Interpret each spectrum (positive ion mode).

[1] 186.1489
strong (>30%): 84.9598 86.0966 [C5H12N+] 126.0550 140.1434 [C9H18N+ loss of CH2O2] 144.1387 [C8H18NO+ loss of C2H2O] 186.1494 [C10H20NO2+ precursor]
medium (5-30%): 84.0446 [C4H6NO+] 84.0811 [C5H10N+] 88.0397 [C3H6NO2+ loss of C7H14] 100.0757 [C5H10NO+ loss of C5H10O] 104.0709 [C4H10NO2+ loss of C6H10] 113.9856 126.0910 [C7H12NO+ loss of C3H8O] 130.0865 [C6H12NO2+ loss of C4H8] 158.1552 162.9895 173.8590
Annotation: C10H20NO2+; most likely C10H19NO2 as [M+H]+. No structure assigned. Class: Carboxylic acids and derivatives. RT 3.4 min.

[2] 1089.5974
strong (>30%): 173.1283 [C8H17N2O2+] 201.1234 [C9H17N2O3+] 229.1550 [C11H21N2O3+] 383.2293
medium (5-30%): 120.0808 [C8H10N+] 136.0757 [C8H10NO+] 155.0816 [C7H11N2O2+] 211.1082 [C10H15N2O3+] 217.1342 [C13H17N2O+] 233.1286 [C13H17N2O2+] 245.1291 [C14H17N2O2+] 261.1238 [C14H17N2O3+] 275.1785 [C21H23+] 278.0862 286.1764 300.1906 337.2227 376.1868 580.7515 627.3467 833.6943
weak (<5%): 463.2576
Annotation: Tentatively CCC(C)C(NC(=O)C1CCCN1C(=O)CNC(=O)C1CCCN1C(=O)C(Cc1ccccc1)NC(=O)C1CCCN1C(=O)C(Cc1ccc(O)cc1)NC(=O)C(NC(=O)C(CC(C)C)NC(=O)C(N)CO)C(C)C)C(=O)O or a related isomer (C55H80N10O13, [M+H]+). RT 3.4 min.

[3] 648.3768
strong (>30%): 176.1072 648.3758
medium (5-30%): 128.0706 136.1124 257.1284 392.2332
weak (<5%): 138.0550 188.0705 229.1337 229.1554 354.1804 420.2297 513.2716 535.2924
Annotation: Fragments with one fitting formula: 136.1124 C9H14N+, 128.0706 C6H10NO2+. RT 3.4 min.

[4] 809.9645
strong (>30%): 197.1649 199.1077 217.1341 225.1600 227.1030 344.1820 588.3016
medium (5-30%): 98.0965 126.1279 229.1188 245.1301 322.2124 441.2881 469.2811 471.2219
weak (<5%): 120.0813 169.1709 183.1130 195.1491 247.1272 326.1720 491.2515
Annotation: Fragments with one fitting formula: 126.1279 C8H16N+, 98.0965 C6H12N+. RT 3.4 min.

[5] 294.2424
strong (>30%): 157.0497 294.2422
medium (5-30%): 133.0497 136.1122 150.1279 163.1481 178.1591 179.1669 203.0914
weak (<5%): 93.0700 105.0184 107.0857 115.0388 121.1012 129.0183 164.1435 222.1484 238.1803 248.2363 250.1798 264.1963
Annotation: Fragments with one fitting formula: 163.1481 C12H19+, 150.1279 C10H16N+, 136.1122 C9H14N+. RT 3.5 min.

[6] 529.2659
strong (>30%): 227.1181 [C14H15N2O+] 255.1127 [C15H15N2O2+] 283.1073 [C16H15N2O3+]
medium (5-30%): 130.0650 [C9H8N+] 229.1548 [C11H21N2O3+] 380.1609 [C21H22N3O4+]
Annotation: C27H37N4O7+; most likely C27H36N4O7 as [M+H]+. No structure assigned. This ion alone may not settle the call. RT 3.5 min.

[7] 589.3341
strong (>30%): 229.1547 [C11H21N2O3+] 236.1395 [C12H18N3O2+] 326.2073 [C16H28N3O4+]
medium (5-30%): 151.0504 [C7H7N2O2+] 163.0502 [C8H7N2O2+] 219.1132 [C12H15N2O2+] 236.2003 [C15H26NO+] 237.1234 [C12H17N2O3+] 264.1341 [C13H18N3O3+]
weak (<5%): 86.0963 [C5H12N+] 89.0597 98.0599 126.0550 [C6H8NO2+] 195.1128
Annotation: C29H45N6O7+; most likely C29H44N6O7 as [M+H]+. No structure assigned. RT 3.5 min.

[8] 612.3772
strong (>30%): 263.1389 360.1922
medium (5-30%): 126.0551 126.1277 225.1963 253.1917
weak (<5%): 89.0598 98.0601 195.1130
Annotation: Fragments with one fitting formula: 126.1277 C8H16N+, 126.0551 C6H8NO2+. RT 3.5 min.

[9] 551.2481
strong (>30%): 438.1644 533.2375 [C27H34N4NaO6+ loss of H2O] 551.2473 [C27H36N4NaO7+ precursor]
medium (5-30%): 89.0598 133.0860 251.1367 [C11H20N2NaO3+] 305.0891 323.1005 [C16H16N2NaO4+] 341.1093 [C13H17N4O7+] 420.1525 [C21H23N3NaO5+]
weak (<5%): 80.0547 86.0964 [C5H12N+] 87.0442 [C4H7O2+] 102.0678 124.0804 131.0705 [C6H11O3+] 138.0526 [C5H9NNaO2+] 177.1122 229.1539 [C11H21N2O3+] 295.1062 [C15H16N2NaO3+] 365.2161 [C16H30N4NaO4+] 505.2428 [C26H34N4NaO5+ loss of CH2O2]
Annotation: C27H36N4NaO7+; most likely C27H36N4O7 as [M+Na]+. No structure assigned. RT 3.5 min.

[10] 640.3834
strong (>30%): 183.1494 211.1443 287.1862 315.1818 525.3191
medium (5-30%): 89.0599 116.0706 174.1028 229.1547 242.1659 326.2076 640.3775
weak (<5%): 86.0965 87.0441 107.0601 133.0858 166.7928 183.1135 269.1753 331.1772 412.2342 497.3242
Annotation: Fragments with one fitting formula: 116.0706 C5H10NO2+, 89.0599 C4H9O2+. RT 3.5 min.

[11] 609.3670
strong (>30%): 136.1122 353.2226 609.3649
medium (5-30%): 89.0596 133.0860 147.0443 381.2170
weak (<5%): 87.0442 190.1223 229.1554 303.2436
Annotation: Fragments with one fitting formula: 136.1122 C9H14N+, 133.0860 C6H13O3+, 89.0596 C4H9O2+. RT 3.6 min.

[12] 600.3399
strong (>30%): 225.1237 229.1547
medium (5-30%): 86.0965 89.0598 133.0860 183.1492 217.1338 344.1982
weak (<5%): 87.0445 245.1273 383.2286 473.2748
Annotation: Fragments with one fitting formula: 133.0860 C6H13O3+, 89.0598 C4H9O2+, 86.0965 C5H12N+. RT 3.6 min.

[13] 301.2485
strong (>30%): 84.0809 [C5H10N+] 129.1023 [C6H13N2O+] 130.0863 [C6H12NO2+] 147.1128 [C6H15N2O2+] 301.2487 [C16H33N2O3+ precursor]
medium (5-30%): 283.2373 [C16H31N2O2+ loss of H2O]
weak (<5%): 81.0700 86.0966 [C5H12N+] 95.0855 97.0651 [C6H9O+] 99.0444 99.9075 208.0686 236.9195 238.2167 266.1741
Annotation: [M+H]+ of C16H32N2O3; best candidate, uncertain: Lys-C10:0, CCCCCCCCCC(=O)NC(CCCCN)C(=O)O. Class: Carboxylic acids and derivatives. RT 3.6 min.
Chance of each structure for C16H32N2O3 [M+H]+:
Lys-C10:0, CCCCCCCCCC(=O)NC(CCCCN)C(=O)O (0.65)
none of these (0.35)

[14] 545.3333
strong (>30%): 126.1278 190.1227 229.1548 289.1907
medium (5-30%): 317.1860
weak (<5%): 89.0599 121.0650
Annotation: Fragments with one fitting formula: 126.1278 C8H16N+. Tentative formulas, best first: C29H45N4O6+, score 0.25. RT 3.6 min.

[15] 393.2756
strong (>30%): 178.1591 [C12H20N+] 393.2752 [C22H37N2O4+ precursor]
medium (5-30%): 218.1543 [C14H20NO+] 347.2699 [C21H35N2O2+ loss of CH2O2] 349.2504 [C20H33N2O3+ loss of C2H4O]
weak (<5%): 86.0967 105.1049 116.0705 [C5H10NO2+] 117.0318 150.0285 200.1685 239.2751 292.2264 [C18H30NO2+] 331.2751 [C21H35N2O+ loss of CH2O3] 337.2026
Annotation: Tentative composition C22H37N2O4+. RT 3.6 min.

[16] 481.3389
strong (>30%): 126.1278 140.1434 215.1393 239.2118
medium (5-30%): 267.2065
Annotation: Fragments with one fitting formula: 140.1434 C9H18N+, 126.1278 C8H16N+. Tentative formulas, best first: C25H45N4O5+, score 0.35. RT 3.6 min.

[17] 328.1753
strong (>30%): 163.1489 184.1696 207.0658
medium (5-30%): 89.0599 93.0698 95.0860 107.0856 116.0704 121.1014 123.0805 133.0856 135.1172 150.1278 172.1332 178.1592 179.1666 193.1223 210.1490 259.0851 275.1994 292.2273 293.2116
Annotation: Fragments with one fitting formula: 163.1489 C12H19+, 150.1278 C10H16N+, 135.1172 C10H15+, 123.0805 C8H11O+, 121.1014 C9H13+, 116.0704 C5H10NO2+, 107.0856 C8H11+, 95.0860 C7H11+, 93.0698 C7H9+, 89.0599 C4H9O2+. Tentative formulas, best first: C16H26NO6+, score 0.22. RT 3.6 min.

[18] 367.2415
strong (>30%): 180.1748 [C12H22N+] 188.0707 [C11H10NO2+] 367.2427 [C20H35N2O2S+ precursor]
medium (5-30%): 121.1016 [C9H13+] 130.0650 [C9H8N+] 144.0808 [C10H10N+] 146.0601 [C9H8NO+] 196.1334 [C11H18NO2+] 238.1803 [C14H24NO2+]
weak (<5%): 109.1009 118.0653 123.0802 307.1883
Annotation: Tentative composition C20H35N2O2S+. RT 3.7 min.

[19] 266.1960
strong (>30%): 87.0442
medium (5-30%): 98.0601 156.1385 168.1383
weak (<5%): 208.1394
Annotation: Tentative formulas, best first: C12H28NO5+, score 0.85. Assuming C12H28NO5+: fragment formulas: 168.1383 C10H18NO+, 156.1385 C9H18NO+, 87.0442 C4H7O2+. RT 3.7 min.

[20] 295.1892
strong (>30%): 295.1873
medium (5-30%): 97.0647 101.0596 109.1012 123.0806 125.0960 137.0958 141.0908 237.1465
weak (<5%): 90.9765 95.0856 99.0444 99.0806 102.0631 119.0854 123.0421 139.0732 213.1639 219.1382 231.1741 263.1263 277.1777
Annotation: Mass differences fit H2O to 277.1777, CH2O2 + H2O to 231.1741. Fragments with one fitting formula: 123.0806 C8H11O+, 119.0854 C9H11+, 109.1012 C8H13+, 101.0596 C5H9O2+, 99.0806 C6H11O+, 99.0444 C5H7O2+, 97.0647 C6H9O+, 95.0856 C7H11+. RT 3.7 min.

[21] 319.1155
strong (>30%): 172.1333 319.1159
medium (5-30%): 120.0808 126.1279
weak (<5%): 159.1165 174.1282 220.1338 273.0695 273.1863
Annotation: Fragments with one fitting formula: 172.1333 C9H18NO2+, 126.1279 C8H16N+, 120.0808 C8H10N+. Tentative formulas, best first: C13H23N2O3S2+, score 0.15. RT 3.7 min.

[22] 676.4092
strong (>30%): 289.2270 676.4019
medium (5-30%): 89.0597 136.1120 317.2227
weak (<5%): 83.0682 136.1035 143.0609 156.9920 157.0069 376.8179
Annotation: Fragments with one fitting formula: 136.1120 C9H14N+, 89.0597 C4H9O2+. RT 3.7 min.

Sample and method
Species: Amycolatopsis
Mass spectrometer: Q-Exactive
Study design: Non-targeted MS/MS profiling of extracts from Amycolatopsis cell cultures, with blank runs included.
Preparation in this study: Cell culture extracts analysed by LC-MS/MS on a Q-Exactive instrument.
Method: Q-Exactive LC-MS/MS
Material: cell culture extract
Data set: Amycolatopsis Extracts
